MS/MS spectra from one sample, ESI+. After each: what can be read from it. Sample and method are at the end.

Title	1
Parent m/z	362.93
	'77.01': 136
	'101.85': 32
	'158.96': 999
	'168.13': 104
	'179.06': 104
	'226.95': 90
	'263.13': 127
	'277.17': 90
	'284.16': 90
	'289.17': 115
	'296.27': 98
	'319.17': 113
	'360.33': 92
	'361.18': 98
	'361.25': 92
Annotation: Likely inorganic or metal-containing ion. This scan alone may not settle the call. Elutes at 723 s.

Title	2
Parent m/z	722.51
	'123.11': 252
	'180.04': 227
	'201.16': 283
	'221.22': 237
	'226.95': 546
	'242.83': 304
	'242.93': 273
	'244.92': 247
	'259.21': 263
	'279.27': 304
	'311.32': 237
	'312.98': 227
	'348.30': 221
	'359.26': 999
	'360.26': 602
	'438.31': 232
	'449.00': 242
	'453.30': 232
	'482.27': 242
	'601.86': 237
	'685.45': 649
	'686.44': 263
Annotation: Best ion formula, uncertain: C41H73NO7P+. Elutes at 724 s.

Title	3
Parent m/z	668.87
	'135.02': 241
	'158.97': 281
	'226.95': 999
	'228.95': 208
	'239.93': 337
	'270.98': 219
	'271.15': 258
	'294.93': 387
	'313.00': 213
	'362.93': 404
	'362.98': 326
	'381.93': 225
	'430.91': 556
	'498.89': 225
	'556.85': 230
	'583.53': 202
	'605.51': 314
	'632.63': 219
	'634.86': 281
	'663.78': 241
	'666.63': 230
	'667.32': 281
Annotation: Likely inorganic or metal-containing ion. Elutes at 767 s.

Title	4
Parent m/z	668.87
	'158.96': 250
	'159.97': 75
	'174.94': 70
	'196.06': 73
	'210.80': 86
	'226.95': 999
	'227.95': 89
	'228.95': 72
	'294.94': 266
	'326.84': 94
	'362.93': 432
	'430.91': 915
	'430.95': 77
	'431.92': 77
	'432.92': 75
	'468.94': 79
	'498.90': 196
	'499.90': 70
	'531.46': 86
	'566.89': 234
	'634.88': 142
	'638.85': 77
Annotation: Likely inorganic or metal-containing ion. Elutes at 788 s.

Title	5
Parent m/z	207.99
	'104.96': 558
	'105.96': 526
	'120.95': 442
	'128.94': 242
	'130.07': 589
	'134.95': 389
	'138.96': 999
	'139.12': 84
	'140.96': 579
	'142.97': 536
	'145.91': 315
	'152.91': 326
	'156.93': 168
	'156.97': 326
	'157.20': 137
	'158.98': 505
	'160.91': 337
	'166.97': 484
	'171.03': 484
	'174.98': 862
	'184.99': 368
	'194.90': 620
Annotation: Likely inorganic or metal-containing ion. Elutes at 811 s.

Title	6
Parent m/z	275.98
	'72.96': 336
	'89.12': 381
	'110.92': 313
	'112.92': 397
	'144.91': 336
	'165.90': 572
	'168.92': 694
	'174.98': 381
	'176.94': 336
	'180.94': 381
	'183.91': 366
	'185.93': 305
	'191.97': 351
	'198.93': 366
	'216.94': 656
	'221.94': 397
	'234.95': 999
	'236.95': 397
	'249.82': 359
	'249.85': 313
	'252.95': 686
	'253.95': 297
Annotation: Likely inorganic or metal-containing ion. Elutes at 815 s.

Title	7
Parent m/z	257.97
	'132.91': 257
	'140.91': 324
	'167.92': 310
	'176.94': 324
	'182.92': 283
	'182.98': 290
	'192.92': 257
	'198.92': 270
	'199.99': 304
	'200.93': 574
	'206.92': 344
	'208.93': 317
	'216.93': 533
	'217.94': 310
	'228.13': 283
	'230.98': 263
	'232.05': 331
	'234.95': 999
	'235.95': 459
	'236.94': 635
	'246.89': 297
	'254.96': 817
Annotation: Likely inorganic or metal-containing ion. Elutes at 817 s.

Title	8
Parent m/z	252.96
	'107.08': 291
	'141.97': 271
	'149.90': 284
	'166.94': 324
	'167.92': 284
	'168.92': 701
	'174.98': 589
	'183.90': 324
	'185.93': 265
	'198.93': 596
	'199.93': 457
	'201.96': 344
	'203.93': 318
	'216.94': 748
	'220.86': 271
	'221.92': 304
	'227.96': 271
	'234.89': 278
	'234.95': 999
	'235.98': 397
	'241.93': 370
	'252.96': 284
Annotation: Likely inorganic or metal-containing ion. Elutes at 821 s.

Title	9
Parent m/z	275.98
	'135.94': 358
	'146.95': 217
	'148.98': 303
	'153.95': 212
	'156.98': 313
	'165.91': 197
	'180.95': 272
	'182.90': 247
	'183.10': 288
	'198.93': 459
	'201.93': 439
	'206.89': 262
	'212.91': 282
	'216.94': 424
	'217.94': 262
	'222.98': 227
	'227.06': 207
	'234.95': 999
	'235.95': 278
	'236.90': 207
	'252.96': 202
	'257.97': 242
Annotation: Likely inorganic or metal-containing ion. Elutes at 828 s.

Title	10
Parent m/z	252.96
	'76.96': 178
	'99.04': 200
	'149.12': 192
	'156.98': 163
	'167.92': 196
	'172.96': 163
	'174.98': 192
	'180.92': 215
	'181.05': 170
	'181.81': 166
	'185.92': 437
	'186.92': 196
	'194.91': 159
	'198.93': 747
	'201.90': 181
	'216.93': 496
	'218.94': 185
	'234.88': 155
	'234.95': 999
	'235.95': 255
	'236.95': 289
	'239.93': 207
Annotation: Likely inorganic or metal-containing ion. Elutes at 830 s.

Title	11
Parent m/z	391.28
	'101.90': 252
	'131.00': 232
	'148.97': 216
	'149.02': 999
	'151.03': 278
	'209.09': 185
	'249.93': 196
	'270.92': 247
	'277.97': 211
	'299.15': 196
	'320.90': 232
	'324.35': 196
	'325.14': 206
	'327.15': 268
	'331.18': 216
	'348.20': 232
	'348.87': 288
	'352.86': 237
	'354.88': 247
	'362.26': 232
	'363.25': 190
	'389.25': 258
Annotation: Best ion formula, uncertain: C24H39O4+. Elutes at 834 s.

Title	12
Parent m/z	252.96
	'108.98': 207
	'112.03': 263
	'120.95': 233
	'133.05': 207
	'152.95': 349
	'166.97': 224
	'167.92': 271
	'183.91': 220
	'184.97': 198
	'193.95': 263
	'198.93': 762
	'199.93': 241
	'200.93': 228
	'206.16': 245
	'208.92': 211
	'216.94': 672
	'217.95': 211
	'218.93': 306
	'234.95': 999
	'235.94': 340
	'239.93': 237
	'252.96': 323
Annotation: Likely inorganic or metal-containing ion. Elutes at 841 s.

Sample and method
Study organism: Bryozoan and Tunicates
Acquired on: maXis
Preparation in this study: Invertebrate extracts analysed by UPLC-MS/MS on a maXis instrument.
Study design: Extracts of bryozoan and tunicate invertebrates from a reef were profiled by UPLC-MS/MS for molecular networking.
Method: UPLC-MS/MS, maXis
Material: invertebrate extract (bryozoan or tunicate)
Study: Moorea Reef Invertebrate Interactions UPLC MS/MS
Accession: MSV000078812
